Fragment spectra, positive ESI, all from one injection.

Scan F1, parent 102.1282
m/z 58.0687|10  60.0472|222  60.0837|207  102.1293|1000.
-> Best ion formula, uncertain: C6H16N+. Retention 4.4 min.

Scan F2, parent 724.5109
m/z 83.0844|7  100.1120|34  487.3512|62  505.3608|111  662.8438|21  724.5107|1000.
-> Tentative formulas, best first: C37H75NO10P+ (77% of fragment height). Small ions: 100.1120 C6H14N+. Retention 4.6 min.

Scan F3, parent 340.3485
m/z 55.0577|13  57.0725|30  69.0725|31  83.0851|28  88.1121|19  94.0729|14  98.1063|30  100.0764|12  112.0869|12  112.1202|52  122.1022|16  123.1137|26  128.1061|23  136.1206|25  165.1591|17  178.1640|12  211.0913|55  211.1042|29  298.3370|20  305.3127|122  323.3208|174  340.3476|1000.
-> Best ion formula, uncertain: C22H44NO+. What was isolated is the M+2 isotope of that ion. Retention 4.5 min.

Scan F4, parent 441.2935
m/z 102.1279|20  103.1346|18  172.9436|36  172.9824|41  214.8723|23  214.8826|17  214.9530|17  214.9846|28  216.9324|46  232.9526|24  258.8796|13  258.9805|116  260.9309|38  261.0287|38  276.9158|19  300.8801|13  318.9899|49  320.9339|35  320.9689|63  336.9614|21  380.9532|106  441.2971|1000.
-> Best ion formula, uncertain: C26H42NaO4+. Another ion of the same compound would help confirm this. Retention 4.6 min.

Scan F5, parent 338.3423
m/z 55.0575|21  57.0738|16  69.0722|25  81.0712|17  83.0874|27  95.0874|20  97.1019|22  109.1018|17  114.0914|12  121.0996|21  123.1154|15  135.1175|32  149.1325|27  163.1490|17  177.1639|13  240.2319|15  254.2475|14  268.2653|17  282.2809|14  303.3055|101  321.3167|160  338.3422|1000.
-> Tentatively the lipid FA 22:1 amide (C22H43NO, [M+H]+). Estimated probability 0.51. Retention 4.5 min.
Peaks:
  338.3422 precursor
  321.3167 C22H41O+ (loss of NH3)
  303.3055 C22H39+ (loss of H2O + NH3)
  282.2809 C18H36NO+ (loss of C4H8)
  268.2653 C17H34NO+ (loss of C5H10)
  254.2475 C16H32NO+ (loss of C6H12)
  240.2319 C15H30NO+ (loss of C7H14)
  177.1639 C13H21+ (loss of C9H23NO)
  163.1490 C12H19+ (loss of C10H25NO)
  149.1325 C11H17+ (loss of C11H27NO)
  135.1175 C10H15+
  114.0914 C6H12NO+
  109.1018 C8H13+
  97.1019 C7H13+

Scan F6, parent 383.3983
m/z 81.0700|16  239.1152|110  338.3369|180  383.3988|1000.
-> Best ion formula, uncertain: C24H51N2O+. Retention 4.5 min.

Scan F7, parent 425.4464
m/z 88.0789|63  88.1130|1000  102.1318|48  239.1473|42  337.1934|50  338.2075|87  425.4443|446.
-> Tentative formulas, best first: C27H57N2O+ (36% of fragment height). Small ions: 88.1130 C5H14N+. Retention 4.5 min.

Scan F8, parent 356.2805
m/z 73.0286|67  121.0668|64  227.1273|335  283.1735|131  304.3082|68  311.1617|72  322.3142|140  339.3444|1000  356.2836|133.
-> Best ion formula, uncertain: C20H38NO4+. This scan alone may not settle the call. Some main peaks are unassigned, so the spectrum may be mixed. Retention 4.4 min.

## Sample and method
Method: QTOF positive mode
Run type: pooled QC
Project: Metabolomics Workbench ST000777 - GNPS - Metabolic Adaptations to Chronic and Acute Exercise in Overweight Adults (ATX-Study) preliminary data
